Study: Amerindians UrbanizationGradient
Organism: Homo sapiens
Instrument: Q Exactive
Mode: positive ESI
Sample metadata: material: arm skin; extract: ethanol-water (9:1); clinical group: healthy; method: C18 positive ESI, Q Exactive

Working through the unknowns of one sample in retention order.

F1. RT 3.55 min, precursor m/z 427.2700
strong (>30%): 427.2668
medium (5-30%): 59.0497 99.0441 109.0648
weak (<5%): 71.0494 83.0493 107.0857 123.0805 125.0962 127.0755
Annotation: Small ions: 107.0857 C8H11+, 83.0493 C5H7O+, 71.0494 C4H7O+, 59.0497 C3H7O+. Tentative formulas, best first: C23H39O7+ (100% of fragment height). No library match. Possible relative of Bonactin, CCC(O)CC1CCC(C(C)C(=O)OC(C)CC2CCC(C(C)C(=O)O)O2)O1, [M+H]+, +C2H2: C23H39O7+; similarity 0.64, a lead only.

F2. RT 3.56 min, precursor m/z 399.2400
strong (>30%): 399.2367 [C21H35O7+ precursor]
medium (5-30%): 71.0495 [C4H7O+] 81.0701 [C6H9+] 99.0441 [C5H7O2+] 107.0857 [C8H11+] 109.0649 [C7H9O+] 125.0960 137.0598 [C8H9O2+] 183.1008 [C10H15O3+] 227.1277 [C12H19O4+]
Annotation: Ion C21H35O7+, likely [M+H]+ of C21H34O7; structure open.

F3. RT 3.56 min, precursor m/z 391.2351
strong (>30%): 83.0857 [C6H11+] 97.1013 [C7H13+] 111.0805 [C7H11O+] 125.0962 149.0235 [C8H5O3+] 175.0967 [C8H15O4+] 189.1122 [C9H17O4+] 227.1280 [C12H19O4+] 245.1383 [C12H21O5+] 373.2227 [C19H33O7+ (H2O lost)]
Annotation: Ion formula probably C19H35O8+.

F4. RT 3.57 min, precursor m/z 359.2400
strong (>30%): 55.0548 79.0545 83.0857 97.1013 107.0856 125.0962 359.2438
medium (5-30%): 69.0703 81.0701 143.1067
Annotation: Small ions: 107.0856 C8H11+, 97.1013 C7H13+, 83.0857 C6H11+, 81.0701 C6H9+, 79.0545 C6H7+, 69.0703 C5H9+, 55.0548 C4H7+. No confident formula. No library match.

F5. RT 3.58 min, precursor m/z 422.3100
strong (>30%): 109.1013 [C8H13+] 173.1175 [C9H17O3+] 227.1280 [C12H19O4+] 229.1436 [C12H21O4+] 269.1746 387.2018
medium (5-30%): 67.0546 [C5H7+] 125.0961 143.0703 [C7H11O3+] 245.1383
Annotation: A weak lead: MG 18:1;O3, C21H40O7, [M+NH4]+.

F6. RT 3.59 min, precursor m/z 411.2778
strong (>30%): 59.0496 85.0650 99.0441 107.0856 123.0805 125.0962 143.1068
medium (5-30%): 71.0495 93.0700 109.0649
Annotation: Small ions: 107.0856 C8H11+, 93.0700 C7H9+, 85.0650 C5H9O+, 71.0495 C4H7O+, 59.0496 C3H7O+. Tentative formulas, best first: C20H43O6S+ (100% of fragment height). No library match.

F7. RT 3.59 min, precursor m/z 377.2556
strong (>30%): 97.1013 [C7H13+] 107.0856 [C8H11+] 125.0962 217.1438 [C11H21O4+] 359.2434 [C19H35O6+ (H2O lost)]
medium (5-30%): 55.0548 [C4H7+] 79.0545 [C6H7+] 83.0857 [C6H11+] 143.1068 [C8H15O2+] 199.1329 [C11H19O3+]
Annotation: Ion formula probably C19H37O7+. This scan alone may not settle the call.

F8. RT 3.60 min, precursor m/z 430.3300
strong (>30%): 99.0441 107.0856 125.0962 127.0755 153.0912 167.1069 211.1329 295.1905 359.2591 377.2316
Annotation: Small ions: 107.0856 C8H11+. Tentative formulas, best first: C27H44NO3+ (89% of fragment height). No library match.

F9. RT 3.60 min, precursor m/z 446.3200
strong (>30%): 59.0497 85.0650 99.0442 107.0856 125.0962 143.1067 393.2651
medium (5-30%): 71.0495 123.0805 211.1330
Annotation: Small ions: 107.0856 C8H11+, 85.0650 C5H9O+, 71.0495 C4H7O+, 59.0497 C3H7O+. No confident formula. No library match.

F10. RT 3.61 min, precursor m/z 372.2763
strong (>30%): 99.0441 [C5H7O2+] 125.0961 205.1224 223.1330 291.1950 [C18H27O3+ (C2H11NO2 lost)] 309.2053 [C18H29O4+ (C2H9NO lost)]
medium (5-30%): 83.0857 [C6H11+] 107.0857 [C8H11+] 109.0649 [C7H9O+] 127.1118 [C8H15O+]
Annotation: Ion C20H38NO5+, likely [M+NH4]+ of C20H34O5; structure open.

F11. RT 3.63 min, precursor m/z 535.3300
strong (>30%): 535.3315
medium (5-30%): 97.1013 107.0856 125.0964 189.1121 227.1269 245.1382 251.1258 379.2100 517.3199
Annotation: Ion formula probably C26H48NO10+. The selected precursor is its M+1 isotope peak.

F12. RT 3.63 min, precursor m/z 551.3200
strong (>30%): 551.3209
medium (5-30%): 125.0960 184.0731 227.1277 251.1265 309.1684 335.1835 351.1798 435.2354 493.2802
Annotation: No confident formula. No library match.

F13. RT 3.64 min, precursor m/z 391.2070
strong (>30%): 149.0235 [C8H5O3+] 391.2091 [C20H32NaO6+ precursor]
medium (5-30%): 57.0704 [C4H9+] 71.0859 [C5H11+] 95.0855 [C7H11+] 107.0858 [C8H11+] 123.0806 125.0962 167.0342 [C8H7O4+]
weak (<5%): 109.0649 [C7H9O+]
Annotation: Ion formula probably C20H32NaO6+.

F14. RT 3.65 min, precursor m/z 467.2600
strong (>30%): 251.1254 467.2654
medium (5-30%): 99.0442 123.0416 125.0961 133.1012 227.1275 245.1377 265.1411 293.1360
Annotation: Tentative formulas, best first: C23H40NaO8+ (96% of fragment height). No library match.

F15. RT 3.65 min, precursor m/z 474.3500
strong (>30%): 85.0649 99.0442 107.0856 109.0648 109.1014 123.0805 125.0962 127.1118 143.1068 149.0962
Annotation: Small ions: 109.1014 C8H13+, 107.0856 C8H11+, 85.0649 C5H9O+. No confident formula. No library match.

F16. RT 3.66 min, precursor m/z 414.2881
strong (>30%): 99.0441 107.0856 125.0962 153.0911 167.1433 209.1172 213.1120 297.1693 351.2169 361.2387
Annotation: Small ions: 107.0856 C8H11+. No confident formula. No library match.

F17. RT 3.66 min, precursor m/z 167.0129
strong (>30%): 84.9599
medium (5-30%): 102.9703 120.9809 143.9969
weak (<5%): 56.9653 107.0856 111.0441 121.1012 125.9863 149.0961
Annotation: Likely inorganic or metal-containing ion.

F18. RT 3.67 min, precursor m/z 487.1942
strong (>30%): 325.1432
medium (5-30%): 99.0441 [C5H7O2+] 107.0492 [C7H7O+] 107.0857 [C8H11+] 125.0961 133.0650 [C9H9O+] 153.0548 [C8H9O3+] 177.0549 [C10H9O3+] 178.0624 [C10H10O3+•] 191.0703 [C11H11O3+]
Annotation: Ion formula probably C24H32NaO9+. Another ion of the same compound would help confirm this.

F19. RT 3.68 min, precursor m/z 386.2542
strong (>30%): 99.0442 [C5H7O2+] 125.0962 333.2060 [C20H29O4+ (2 H2O + NH3 lost)] 351.2169 [C20H31O5+ (H2O + NH3 lost)]
medium (5-30%): 183.1018 [C10H15O3+] 189.1275 [C13H17O+] 209.1171 [C12H17O3+] 223.1331 [C13H19O3+] 293.1746 [C17H25O4+ (C3H11NO2 lost)] 315.1953 [C20H27O3+ (H9NO3 lost)]
Annotation: Ion formula probably C20H36NO6+.

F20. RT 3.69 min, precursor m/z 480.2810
strong (>30%): 109.1013 [C8H13+] 125.0962 173.1174 [C9H17O3+] 189.1122 [C9H17O4+] 227.1279 [C12H19O4+] 245.1384 [C12H21O5+] 275.1487 [C13H23O6+] 445.2439 [C22H37O9+ (H2O + NH3 lost)]
medium (5-30%): 97.1013 [C7H13+] 155.1067 [C9H15O2+]
Annotation: Ion formula probably C22H42NO10+.

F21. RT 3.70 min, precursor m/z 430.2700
strong (>30%): 71.0495 [C4H7O+] 99.0441 [C5H7O2+] 107.0856 [C8H11+] 123.0805 125.0962 127.0754 [C7H11O2+] 127.1118 [C8H15O+] 143.1068 [C8H15O2+] 155.1068 [C9H15O2+] 227.1281 [C12H19O4+]
Annotation: Ion formula probably C24H36N3O4+. This scan alone may not settle the call.

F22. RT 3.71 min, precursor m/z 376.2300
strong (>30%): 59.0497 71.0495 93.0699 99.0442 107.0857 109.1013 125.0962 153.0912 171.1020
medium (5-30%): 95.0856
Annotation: Tentative formulas, best first: C16H35NNaO7+ (100% of fragment height). If right, neutral C16H35NO7, [M+Na]+. If C16H35NNaO7+: peaks explained: 171.1020 C9H15O3+, 153.0912 C9H13O2+, 109.1013 C8H13+, 107.0857 C8H11+, 99.0442 C5H7O2+, 95.0856 C7H11+, 93.0699 C7H9+, 71.0495 C4H7O+, 59.0497 C3H7O+. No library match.

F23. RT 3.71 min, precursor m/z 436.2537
strong (>30%): 83.0857 [C6H11+] 125.0961 175.0966 [C8H15O4+] 189.1122 [C9H17O4+] 213.1123 [C11H17O4+] 227.1280 [C12H19O4+] 231.1228 [C11H19O5+] 245.1384 [C12H21O5+] 401.2172 [C20H33O8+ (H2O + NH3 lost)]
medium (5-30%): 97.1013 [C7H13+]
Annotation: Ion formula probably C20H38NO9+.

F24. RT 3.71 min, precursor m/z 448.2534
strong (>30%): 123.0805 125.0962 189.1122 [C9H17O4+] 227.1280 [C12H19O4+] 243.1228 [C12H19O5+] 245.1384 [C12H21O5+] 413.2172 [C21H33O8+ (H2O + NH3 lost)]
medium (5-30%): 97.1013 [C7H13+] 141.0910 [C8H13O2+] 187.0966 [C9H15O4+]
Annotation: Ion formula probably C21H38NO9+.

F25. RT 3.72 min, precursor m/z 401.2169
strong (>30%): 83.0857 [C6H11+] 97.1013 [C7H13+] 111.0805 [C7H11O+] 125.0962 175.0967 [C8H15O4+] 189.1122 [C9H17O4+] 227.1281 [C12H19O4+] 401.2181 [C20H33O8+ precursor]
medium (5-30%): 55.0548 [C4H7+] 213.1123 [C11H17O4+]
Annotation: Ion formula probably C20H33O8+.

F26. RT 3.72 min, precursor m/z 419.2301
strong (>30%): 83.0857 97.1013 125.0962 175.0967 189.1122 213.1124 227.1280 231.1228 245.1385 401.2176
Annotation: Small ions: 97.1013 C7H13+, 83.0857 C6H11+. Tentative formulas, best first: C21H31N4O5+ (100% of fragment height). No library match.

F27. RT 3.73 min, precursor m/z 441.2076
strong (>30%): 441.2080 [C20H34NaO9+ precursor]
medium (5-30%): 197.0785 [C8H14NaO4+] 211.0945 [C9H16NaO4+] 253.1046 [C11H18NaO5+] 267.1199 [C12H20NaO5+]
weak (<5%): 83.0856 [C6H11+] 99.0443 [C5H7O2+] 111.0805 [C7H11O+] 125.0961 189.1115 [C9H17O4+]
Annotation: Ion formula probably C20H34NaO9+.

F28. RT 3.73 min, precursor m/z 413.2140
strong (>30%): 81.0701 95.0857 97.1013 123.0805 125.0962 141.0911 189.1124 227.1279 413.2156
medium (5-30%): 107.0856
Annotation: Small ions: 107.0856 C8H11+, 97.1013 C7H13+, 95.0857 C7H11+, 81.0701 C6H9+. Tentative formulas, best first: C19H34NaO8+ (100% of fragment height). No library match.

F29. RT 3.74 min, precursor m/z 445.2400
strong (>30%): 67.0546 [C5H7+] 97.1013 [C7H13+] 99.0441 [C5H7O2+] 107.0856 [C8H11+] 109.1013 [C8H13+] 125.0962 155.1068 [C9H15O2+] 173.1176 [C9H17O3+] 189.1123 [C9H17O4+] 227.1278 [C12H19O4+]
Annotation: Ion C22H37O9+, likely [M+H]+ of C22H36O9; structure open.

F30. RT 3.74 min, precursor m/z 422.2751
strong (>30%): 97.1012 [C7H13+] 125.0961 189.1122 [C9H17O4+] 217.1437 [C11H21O4+] 227.1279 [C12H19O4+] 245.1384 [C12H21O5+] 387.2380 [C20H35O7+ (H2O + NH3 lost)]
medium (5-30%): 83.0857 [C6H11+] 107.0856 [C8H11+] 369.2274 [C20H33O6+ (2 H2O + NH3 lost)]
Annotation: Ion formula probably C20H40NO8+.

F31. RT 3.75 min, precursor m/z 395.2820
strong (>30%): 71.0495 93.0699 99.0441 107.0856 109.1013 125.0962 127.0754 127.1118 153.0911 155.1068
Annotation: Tentative formulas, best first: C20H43O5S+ (100% of fragment height). If right, neutral C20H42O5S, [M+H]+. If C20H43O5S+: assigned ions: 155.1068 C9H15O2+, 153.0911 C9H13O2+, 127.1118 C8H15O+, 127.0754 C7H11O2+, 109.1013 C8H13+, 107.0856 C8H11+, 99.0441 C5H7O2+, 93.0699 C7H9+, 71.0495 C4H7O+. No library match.

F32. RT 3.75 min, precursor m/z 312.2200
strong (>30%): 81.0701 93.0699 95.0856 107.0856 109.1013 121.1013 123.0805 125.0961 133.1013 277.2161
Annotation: Small ions: 109.1013 C8H13+, 107.0856 C8H11+, 95.0856 C7H11+, 93.0699 C7H9+, 81.0701 C6H9+. No confident formula. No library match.

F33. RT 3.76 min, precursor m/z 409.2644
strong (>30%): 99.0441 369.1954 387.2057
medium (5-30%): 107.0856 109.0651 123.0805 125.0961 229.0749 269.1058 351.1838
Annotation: Small ions: 109.0651 C7H9O+, 107.0856 C8H11+. No confident formula. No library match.

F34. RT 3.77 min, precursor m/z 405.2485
strong (>30%): 97.1013 [C7H13+] 125.0962 189.1122 [C9H17O4+] 217.1438 [C11H21O4+] 227.1281 [C12H19O4+] 245.1384 [C12H21O5+] 387.2381 [C20H35O7+ (H2O lost)]
medium (5-30%): 55.0548 [C4H7+] 83.0857 [C6H11+] 107.0856 [C8H11+]
Annotation: Ion formula probably C20H37O8+.
